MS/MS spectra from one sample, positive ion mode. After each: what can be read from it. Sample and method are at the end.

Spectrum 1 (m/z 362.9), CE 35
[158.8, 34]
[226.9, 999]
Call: Reads as inorganic or metal-containing ion. (p = 0.65). Elutes at 11.3 min.

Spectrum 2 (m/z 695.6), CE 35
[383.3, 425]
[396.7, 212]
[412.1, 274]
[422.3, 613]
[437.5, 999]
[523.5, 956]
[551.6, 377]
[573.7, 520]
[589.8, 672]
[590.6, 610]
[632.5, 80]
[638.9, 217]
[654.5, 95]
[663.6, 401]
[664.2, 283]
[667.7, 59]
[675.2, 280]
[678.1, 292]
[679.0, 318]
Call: Reads as inorganic or metal-containing ion. (p = 0.65). Elutes at 5.0 min.

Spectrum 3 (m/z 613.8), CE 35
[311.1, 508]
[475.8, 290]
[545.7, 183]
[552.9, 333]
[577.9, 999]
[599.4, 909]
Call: Reads as inorganic or metal-containing ion. (p = 0.65) The spectrum may be mixed. Elutes at 7.1 min.

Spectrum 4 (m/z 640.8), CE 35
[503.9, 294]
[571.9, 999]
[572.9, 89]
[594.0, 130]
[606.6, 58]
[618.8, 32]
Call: Reads as inorganic or metal-containing ion. (p = 0.65). Elutes at 11.1 min.

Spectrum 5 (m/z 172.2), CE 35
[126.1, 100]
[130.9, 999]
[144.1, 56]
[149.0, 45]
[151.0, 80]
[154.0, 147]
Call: Best ion formula, uncertain: C10H22NO+. Elutes at 5.2 min.

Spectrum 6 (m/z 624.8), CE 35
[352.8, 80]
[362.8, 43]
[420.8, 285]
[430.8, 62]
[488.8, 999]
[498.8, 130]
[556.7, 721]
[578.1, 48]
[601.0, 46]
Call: Reads as inorganic or metal-containing ion. (p = 0.65). Elutes at 11.2 min.

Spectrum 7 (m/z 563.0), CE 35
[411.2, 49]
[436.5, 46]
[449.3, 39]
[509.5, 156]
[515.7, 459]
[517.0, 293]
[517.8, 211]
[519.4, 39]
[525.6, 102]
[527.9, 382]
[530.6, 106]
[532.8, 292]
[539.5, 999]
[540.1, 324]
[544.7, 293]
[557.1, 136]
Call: Reads as inorganic or metal-containing ion. (p = 0.65). Elutes at 9.6 min.

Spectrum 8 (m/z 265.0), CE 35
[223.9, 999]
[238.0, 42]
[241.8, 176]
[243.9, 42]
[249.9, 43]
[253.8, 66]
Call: Reads as inorganic or metal-containing ion. (p = 0.65). Elutes at 9.6 min.

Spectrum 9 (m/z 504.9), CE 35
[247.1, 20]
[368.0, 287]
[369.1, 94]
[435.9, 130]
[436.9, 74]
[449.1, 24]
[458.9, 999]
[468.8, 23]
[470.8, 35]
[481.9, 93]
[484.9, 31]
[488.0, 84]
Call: Reads as inorganic or metal-containing ion. (p = 0.65). Elutes at 11.2 min.

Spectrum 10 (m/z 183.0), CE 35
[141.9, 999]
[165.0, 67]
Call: Reads as inorganic or metal-containing ion. (p = 0.65) The spectrum may be mixed. Elutes at 5.1 min.

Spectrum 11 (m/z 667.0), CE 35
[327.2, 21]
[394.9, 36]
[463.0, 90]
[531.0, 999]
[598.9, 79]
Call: Reads as inorganic or metal-containing ion. (p = 0.65). Elutes at 10.5 min.

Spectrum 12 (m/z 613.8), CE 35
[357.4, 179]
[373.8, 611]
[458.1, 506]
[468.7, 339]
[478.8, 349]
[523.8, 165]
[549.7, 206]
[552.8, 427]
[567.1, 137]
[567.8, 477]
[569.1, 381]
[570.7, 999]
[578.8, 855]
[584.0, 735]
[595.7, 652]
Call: Reads as inorganic or metal-containing ion. (p = 0.65) The spectrum may be mixed. Elutes at 5.3 min.

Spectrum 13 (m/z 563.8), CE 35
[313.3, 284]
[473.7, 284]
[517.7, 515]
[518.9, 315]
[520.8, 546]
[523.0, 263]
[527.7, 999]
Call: Reads as inorganic or metal-containing ion. (p = 0.65). Elutes at 6.2 min.

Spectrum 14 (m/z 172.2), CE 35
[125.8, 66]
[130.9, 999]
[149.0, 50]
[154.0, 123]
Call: Best ion formula, uncertain: C10H22NO+. Elutes at 7.5 min.

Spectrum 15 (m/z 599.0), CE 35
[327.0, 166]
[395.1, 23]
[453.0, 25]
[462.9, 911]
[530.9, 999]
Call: Reads as inorganic or metal-containing ion. (p = 0.65). Elutes at 10.6 min.

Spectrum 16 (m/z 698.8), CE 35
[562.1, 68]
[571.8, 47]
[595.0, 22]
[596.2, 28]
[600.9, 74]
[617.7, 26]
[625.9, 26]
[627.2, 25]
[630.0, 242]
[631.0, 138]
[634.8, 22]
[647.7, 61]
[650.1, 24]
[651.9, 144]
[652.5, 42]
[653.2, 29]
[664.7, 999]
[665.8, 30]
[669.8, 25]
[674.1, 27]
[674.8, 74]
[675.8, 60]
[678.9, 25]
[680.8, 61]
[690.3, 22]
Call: Reads as inorganic or metal-containing ion. (p = 0.65). Elutes at 11.2 min.

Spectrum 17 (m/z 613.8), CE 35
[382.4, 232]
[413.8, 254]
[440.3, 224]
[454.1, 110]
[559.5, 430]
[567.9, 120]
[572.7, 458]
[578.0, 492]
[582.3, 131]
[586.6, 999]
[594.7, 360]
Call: Reads as inorganic or metal-containing ion. (p = 0.65) The spectrum may be mixed. Elutes at 8.6 min.

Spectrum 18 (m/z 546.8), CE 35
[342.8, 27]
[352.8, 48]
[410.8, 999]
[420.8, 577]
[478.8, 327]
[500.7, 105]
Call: Reads as inorganic or metal-containing ion. (p = 0.65). Elutes at 11.3 min.

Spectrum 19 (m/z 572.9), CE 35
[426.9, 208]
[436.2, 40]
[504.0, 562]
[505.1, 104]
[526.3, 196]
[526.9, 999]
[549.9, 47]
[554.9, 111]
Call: Reads as inorganic or metal-containing ion. (p = 0.65). Elutes at 11.1 min.

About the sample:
Listed for the study as a whole: food metagenome, blank sample
Instrument: LTQ-FT (Thermo Fisher Scientific)
This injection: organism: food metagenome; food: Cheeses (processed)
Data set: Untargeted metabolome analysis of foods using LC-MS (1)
